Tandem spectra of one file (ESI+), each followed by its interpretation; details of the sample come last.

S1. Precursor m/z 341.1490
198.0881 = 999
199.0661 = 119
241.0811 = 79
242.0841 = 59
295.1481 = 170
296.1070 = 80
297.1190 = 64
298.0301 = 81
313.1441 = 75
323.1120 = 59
Ion formula probably C19H21N2O4+. (p = 0.54). RT 891 s.

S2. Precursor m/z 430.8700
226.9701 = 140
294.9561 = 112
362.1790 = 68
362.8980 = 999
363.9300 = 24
Likely inorganic or metal-containing ion. (p = 0.65). RT 90 s.

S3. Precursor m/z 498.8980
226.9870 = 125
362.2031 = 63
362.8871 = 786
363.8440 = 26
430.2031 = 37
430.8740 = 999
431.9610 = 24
Likely inorganic or metal-containing ion. (p = 0.65). RT 87 s.

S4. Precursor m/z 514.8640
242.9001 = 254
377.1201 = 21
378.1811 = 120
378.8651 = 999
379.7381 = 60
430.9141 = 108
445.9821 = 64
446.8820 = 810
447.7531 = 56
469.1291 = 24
Likely inorganic or metal-containing ion. (p = 0.65). RT 90 s.

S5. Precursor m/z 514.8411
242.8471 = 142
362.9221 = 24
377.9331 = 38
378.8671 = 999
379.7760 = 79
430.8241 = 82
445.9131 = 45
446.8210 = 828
Likely inorganic or metal-containing ion. (p = 0.65). RT 94 s.

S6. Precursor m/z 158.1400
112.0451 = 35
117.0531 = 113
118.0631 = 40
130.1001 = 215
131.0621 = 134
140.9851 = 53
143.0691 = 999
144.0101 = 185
Ion formula probably C6H16N5+. Some main peaks are unassigned, so the spectrum may be mixed. RT 467 s.

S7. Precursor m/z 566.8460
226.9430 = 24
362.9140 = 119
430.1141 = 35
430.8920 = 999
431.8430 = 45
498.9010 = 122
Likely inorganic or metal-containing ion. (p = 0.65). RT 87 s.

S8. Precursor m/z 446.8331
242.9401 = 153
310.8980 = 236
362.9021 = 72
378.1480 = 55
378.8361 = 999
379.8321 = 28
Likely inorganic or metal-containing ion. (p = 0.65). RT 90 s.

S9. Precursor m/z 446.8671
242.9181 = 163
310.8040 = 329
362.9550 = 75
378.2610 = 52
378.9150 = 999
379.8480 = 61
Likely inorganic or metal-containing ion. (p = 0.65). RT 93 s.

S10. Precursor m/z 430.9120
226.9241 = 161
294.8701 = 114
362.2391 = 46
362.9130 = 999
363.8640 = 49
Likely inorganic or metal-containing ion. (p = 0.65). RT 87 s.

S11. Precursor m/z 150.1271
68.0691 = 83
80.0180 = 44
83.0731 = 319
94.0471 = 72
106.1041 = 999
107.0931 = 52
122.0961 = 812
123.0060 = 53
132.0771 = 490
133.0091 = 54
Ion formula probably C10H16N+. Some main peaks are unassigned, so the spectrum may be mixed. RT 660 s.

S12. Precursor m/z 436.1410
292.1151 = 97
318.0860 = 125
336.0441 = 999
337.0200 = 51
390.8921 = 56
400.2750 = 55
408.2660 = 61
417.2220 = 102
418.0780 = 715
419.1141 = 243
Likely formula C22H21ClF3N3O ([M+H]+, ion C22H22ClF3N3O+). Some main peaks are unassigned, so the spectrum may be mixed. RT 725 s.

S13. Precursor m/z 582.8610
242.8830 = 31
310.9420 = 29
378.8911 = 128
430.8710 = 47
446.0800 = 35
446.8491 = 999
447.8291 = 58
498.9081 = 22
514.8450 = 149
Likely inorganic or metal-containing ion. (p = 0.65). RT 93 s.

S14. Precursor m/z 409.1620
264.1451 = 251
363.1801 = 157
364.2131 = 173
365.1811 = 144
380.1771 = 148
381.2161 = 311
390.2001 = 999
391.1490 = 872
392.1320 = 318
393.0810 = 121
Ion formula probably C18H20F3N6O2+. Some main peaks are unassigned, so the spectrum may be mixed. RT 402 s.

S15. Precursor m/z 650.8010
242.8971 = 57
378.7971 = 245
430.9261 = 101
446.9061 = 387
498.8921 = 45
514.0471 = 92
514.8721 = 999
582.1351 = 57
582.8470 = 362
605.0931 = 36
Likely inorganic or metal-containing ion. (p = 0.65). RT 93 s.

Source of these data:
Organism or sample type: Trichophyton erinacei
Instrument: Orbitrap Fusion
Extract: HP-20 resin, acetone eluate
Material: culture broth extract
Medium: Sabouraud dextrose broth
Strain: IMI 101051
Project: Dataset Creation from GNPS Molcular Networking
